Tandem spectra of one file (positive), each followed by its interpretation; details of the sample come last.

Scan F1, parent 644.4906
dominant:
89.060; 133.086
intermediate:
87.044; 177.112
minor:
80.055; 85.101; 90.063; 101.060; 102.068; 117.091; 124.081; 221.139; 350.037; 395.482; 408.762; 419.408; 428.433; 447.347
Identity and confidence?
C32H70NO11+; most likely C32H66O11 as [M+NH4]+. No structure assigned. Confidence 0.86. Elutes at 9.1 min.
Candidates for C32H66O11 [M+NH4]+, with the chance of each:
- 0.37 CCCCCCCCCCCCOCCOCCOCCOCCOCCOCCOCCOCCOCCOCCO
- 0.06 CC(C)CC(C)CC(CC(C)C)OCCOCCOCCOCCOCCOCCOCCOCCOCCOCCO
- 0.04 CCCCCCCCCCC(C)OCCOCCOCCOCCOCCOCCOCCOCCOCCOCCO (in silico)
- 0.53 none of these
Annotated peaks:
- 177.112 C8H17O4+
- 133.086 C6H13O3+
- 117.091 C6H13O2+
- 89.060 C4H9O2+
- 87.044 C4H7O2+
- 85.101 C6H13+

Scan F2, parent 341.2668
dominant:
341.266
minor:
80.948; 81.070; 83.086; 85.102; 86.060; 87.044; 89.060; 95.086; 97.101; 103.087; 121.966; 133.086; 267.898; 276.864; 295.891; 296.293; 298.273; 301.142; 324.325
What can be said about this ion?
Composition C18H38NaO4+; not identified further. This ion alone may not settle the call. Elutes at 9.1 min.

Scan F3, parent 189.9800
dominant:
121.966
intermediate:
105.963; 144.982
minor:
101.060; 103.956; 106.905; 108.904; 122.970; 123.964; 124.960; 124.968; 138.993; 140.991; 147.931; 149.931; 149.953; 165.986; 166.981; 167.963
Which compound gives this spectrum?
Likely inorganic or metal-containing ion. Confidence 0.80. Elutes at 9.2 min.

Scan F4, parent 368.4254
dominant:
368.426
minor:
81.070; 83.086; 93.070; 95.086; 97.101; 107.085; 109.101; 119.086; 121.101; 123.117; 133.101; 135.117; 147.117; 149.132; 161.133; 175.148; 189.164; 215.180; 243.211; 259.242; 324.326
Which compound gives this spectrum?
Formula candidates: C25H54N+, score 0.34. Elutes at 9.2 min.

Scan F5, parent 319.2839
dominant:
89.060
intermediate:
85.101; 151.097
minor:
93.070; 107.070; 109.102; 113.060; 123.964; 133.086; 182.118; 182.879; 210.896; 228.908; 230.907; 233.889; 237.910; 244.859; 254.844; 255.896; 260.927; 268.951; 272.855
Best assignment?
[M+H]+ of C18H38O4; probably Triethylene Glycol Monododecyl Ether, CCCCCCCCCCCCOCCOCCOCCO or a near isomer. Confidence 0.85. Elutes at 9.2 min.
Candidates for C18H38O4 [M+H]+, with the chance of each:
- 0.38 Triethylene Glycol Monododecyl Ether, CCCCCCCCCCCCOCCOCCOCCO
- 0.62 none of these
Annotated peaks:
- 151.097 C6H15O4+
- 107.070 C4H11O3+
- 85.101 C6H13+

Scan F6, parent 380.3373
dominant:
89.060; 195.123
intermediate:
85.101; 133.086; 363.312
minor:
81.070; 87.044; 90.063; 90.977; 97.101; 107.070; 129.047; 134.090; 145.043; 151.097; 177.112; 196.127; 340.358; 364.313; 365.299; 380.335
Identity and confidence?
[M+NH4]+ of C20H42O5; probably 3,6,9,12-Tetraoxatetracosan-1-ol, CCCCCCCCCCCCOCCOCCOCCOCCO or a near isomer. Class: Organooxygen compounds. Confidence 0.82. Elutes at 9.2 min.
Candidates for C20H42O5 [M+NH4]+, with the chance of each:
- 0.34 3,6,9,12-Tetraoxatetracosan-1-ol, CCCCCCCCCCCCOCCOCCOCCOCCO
- 0.09 2-[2-[2-(2-dodecan-2-yloxyethoxy)ethoxy]ethoxy]ethanol, CCCCCCCCCCC(C)OCCOCCOCCOCCO
- 0.06 2-[2-[2-(2-dodecan-3-yloxyethoxy)ethoxy]ethoxy]ethanol, CCCCCCCCCC(CC)OCCOCCOCCOCCO
- 0.51 none of these
Annotated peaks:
- 380.335 C20H46NO5+ precursor
- 363.312 C20H43O5+ loss of NH3
- 195.123 C8H19O5+
- 151.097 C6H15O4+
- 107.070 C4H11O3+
- 85.101 C6H13+

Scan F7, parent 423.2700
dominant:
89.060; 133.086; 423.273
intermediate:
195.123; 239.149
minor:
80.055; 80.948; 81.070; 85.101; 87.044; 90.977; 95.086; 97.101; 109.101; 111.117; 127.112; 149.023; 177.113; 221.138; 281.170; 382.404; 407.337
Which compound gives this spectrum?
Formula candidates: C24H39O6+, score 0.45. Elutes at 9.3 min.

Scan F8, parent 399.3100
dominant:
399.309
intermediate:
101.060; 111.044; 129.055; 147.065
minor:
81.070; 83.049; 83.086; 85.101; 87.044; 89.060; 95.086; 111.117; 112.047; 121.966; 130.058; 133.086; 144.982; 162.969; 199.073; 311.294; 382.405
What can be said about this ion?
C21H44NaO5+; most likely C21H44O5 as [M+Na]+. No structure assigned. This ion alone may not settle the call. Confidence 0.89. Elutes at 9.3 min.
Annotated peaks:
- 399.309 C21H44NaO5+ precursor
- 311.294 C20H39O2+ loss of CH5NaO3
- 147.065 C6H11O4+
- 129.055 C6H9O3+
- 111.117 C8H15+
- 111.044 C6H7O2+
- 101.060 C5H9O2+
- 95.086 C7H11+
- 87.044 C4H7O2+
- 85.101 C6H13+
- 83.086 C6H11+
- 83.049 C5H7O+
- 81.070 C6H9+

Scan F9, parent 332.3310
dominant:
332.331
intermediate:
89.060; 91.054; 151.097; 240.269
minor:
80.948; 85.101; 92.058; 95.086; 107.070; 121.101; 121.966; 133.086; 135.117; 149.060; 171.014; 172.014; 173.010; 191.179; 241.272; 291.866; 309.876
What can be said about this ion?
Composition C23H42N+; not identified further. Elutes at 9.3 min.

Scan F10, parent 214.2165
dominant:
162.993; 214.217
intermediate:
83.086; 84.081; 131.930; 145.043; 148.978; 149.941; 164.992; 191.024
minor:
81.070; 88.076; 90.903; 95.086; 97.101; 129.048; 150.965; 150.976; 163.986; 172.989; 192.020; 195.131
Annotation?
Best ion formula, uncertain: C13H28NO+. Elutes at 9.3 min.

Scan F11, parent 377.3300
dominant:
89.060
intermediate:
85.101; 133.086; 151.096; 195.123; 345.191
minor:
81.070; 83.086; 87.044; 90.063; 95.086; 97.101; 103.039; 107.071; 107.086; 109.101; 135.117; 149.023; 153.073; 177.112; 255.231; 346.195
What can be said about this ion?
No annotation. Elutes at 9.3 min.

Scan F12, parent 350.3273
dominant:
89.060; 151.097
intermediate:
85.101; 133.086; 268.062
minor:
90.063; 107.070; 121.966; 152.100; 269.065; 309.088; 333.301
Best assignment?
Tentatively 2-[2-(2-tridecoxyethoxy)ethoxy]ethanol, CCCCCCCCCCCCCOCCOCCOCCO or a related isomer (C19H40O4, [M+NH4]+). Class: Organooxygen compounds. Confidence 0.52. Elutes at 9.4 min.
Candidates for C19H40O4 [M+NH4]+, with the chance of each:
- 0.44 2-[2-(2-tridecoxyethoxy)ethoxy]ethanol, CCCCCCCCCCCCCOCCOCCOCCO
- 0.56 none of these
Annotated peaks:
- 333.301 C19H41O4+ loss of NH3
- 151.097 C6H15O4+
- 107.070 C4H11O3+
- 85.101 C6H13+

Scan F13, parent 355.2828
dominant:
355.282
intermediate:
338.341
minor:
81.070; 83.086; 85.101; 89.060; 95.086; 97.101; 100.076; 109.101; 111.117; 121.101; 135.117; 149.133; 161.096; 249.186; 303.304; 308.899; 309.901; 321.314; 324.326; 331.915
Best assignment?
Composition C19H40NaO4+; not identified further. This ion alone may not settle the call. Elutes at 9.4 min.

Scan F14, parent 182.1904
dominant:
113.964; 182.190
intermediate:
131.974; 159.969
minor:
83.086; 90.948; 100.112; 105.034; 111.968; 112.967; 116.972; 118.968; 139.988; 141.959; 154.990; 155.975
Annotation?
Composition C12H24N+; not identified further. Much of the strong signal is not assigned to this ion. Elutes at 9.4 min.

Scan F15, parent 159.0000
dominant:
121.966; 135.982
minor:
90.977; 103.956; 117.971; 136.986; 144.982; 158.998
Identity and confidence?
Likely inorganic or metal-containing ion. Confidence 0.80. Elutes at 9.4 min.

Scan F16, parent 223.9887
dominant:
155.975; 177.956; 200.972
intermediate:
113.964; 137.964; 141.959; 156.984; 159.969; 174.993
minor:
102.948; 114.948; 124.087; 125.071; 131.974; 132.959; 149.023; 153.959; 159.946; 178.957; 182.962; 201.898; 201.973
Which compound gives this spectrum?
Likely inorganic or metal-containing ion. Confidence 0.80. Elutes at 9.4 min.

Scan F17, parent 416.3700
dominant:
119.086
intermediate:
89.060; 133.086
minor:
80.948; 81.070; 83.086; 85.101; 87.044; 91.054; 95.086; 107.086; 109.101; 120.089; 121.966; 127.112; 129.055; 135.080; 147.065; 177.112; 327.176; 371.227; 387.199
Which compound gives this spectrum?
Not annotated. Elutes at 9.4 min.

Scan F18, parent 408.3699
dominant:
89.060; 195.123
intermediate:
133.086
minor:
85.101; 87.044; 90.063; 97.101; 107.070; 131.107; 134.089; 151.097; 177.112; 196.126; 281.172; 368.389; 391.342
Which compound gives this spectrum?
Tentatively 2-[2-[2-(2-tetradecoxyethoxy)ethoxy]ethoxy]ethanol, CCCCCCCCCCCCCCOCCOCCOCCOCCO or a related isomer (C22H46O5, [M+NH4]+). Confidence 0.51. Elutes at 9.4 min.
Candidates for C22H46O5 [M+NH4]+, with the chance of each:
- 0.45 2-[2-[2-(2-tetradecoxyethoxy)ethoxy]ethoxy]ethanol, CCCCCCCCCCCCCCOCCOCCOCCOCCO
- 0.55 none of these
Annotated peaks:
- 195.123 C8H19O5+
- 151.097 C6H15O4+
- 107.070 C4H11O3+
- 85.101 C6H13+

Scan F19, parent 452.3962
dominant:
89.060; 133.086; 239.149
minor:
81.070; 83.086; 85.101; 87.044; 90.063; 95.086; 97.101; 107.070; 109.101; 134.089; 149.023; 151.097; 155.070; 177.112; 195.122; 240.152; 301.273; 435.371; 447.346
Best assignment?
Tentatively CCCCCCCCCCCCCCOCCOCCOCCOCCOCCO or a related isomer (C24H50O6, [M+NH4]+). Class: Organooxygen compounds. Confidence 0.52. Elutes at 9.5 min.
Candidates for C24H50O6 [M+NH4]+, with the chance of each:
- 0.43 CCCCCCCCCCCCCCOCCOCCOCCOCCOCCO
- 0.57 none of these
Annotated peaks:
- 435.371 C24H51O6+ loss of NH3
- 239.149 C10H23O6+
- 195.122 C8H19O5+
- 151.097 C6H15O4+
- 97.101 C7H13+
- 95.086 C7H11+
- 87.044 C4H7O2+
- 85.101 C6H13+
- 83.086 C6H11+
- 81.070 C6H9+

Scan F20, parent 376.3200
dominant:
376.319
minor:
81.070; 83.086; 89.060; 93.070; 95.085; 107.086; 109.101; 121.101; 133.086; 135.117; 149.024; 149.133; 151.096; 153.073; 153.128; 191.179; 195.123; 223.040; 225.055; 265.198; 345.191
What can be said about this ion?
C22H43NNaO2+; most likely C22H43NO2 as [M+Na]+. No structure assigned. This ion alone may not settle the call. Confidence 0.75. Elutes at 9.5 min.
Annotated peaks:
- 376.319 C22H43NNaO2+ precursor
- 191.179 C14H23+
- 153.128 C10H17O+
- 149.133 C11H17+
- 135.117 C10H15+
- 121.101 C9H13+
- 109.101 C8H13+
- 107.086 C8H11+
- 95.085 C7H11+
- 93.070 C7H9+
- 83.086 C6H11+
- 81.070 C6H9+

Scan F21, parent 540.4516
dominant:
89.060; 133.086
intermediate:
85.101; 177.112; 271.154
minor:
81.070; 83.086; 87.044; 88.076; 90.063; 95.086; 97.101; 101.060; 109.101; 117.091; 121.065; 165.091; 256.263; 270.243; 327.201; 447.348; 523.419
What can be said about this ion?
Tentatively CCCCCCCCCCCCCCOCCOCCOCCOCCOCCOCCOCCO or a related isomer (C28H58O8, [M+NH4]+). Confidence 0.52. Elutes at 9.5 min.
Candidates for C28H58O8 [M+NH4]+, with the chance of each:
- 0.31 CCCCCCCCCCCCCCOCCOCCOCCOCCOCCOCCOCCO
- 0.69 none of these
Annotated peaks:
- 523.419 C28H59O8+ loss of NH3
- 327.201 C14H31O8+
- 271.154 C14H23O5+
- 270.243 C16H32NO2+
- 256.263 C16H34NO+
- 165.091 C10H13O2+
- 121.065 C8H9O+
- 117.091 C6H13O2+
- 109.101 C8H13+
- 101.060 C5H9O2+
- 97.101 C7H13+
- 95.086 C7H11+
- 87.044 C4H7O2+
- 85.101 C6H13+
- 83.086 C6H11+
- 81.070 C6H9+

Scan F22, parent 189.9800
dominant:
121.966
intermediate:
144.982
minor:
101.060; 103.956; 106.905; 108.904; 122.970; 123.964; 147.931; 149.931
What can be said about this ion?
Likely inorganic or metal-containing ion. Confidence 0.80. Elutes at 9.5 min.

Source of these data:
Mass spectrometer: Q Exactive
Run type: blank
Study: ONR RatStudy
Keywords: Sleep Deprivation
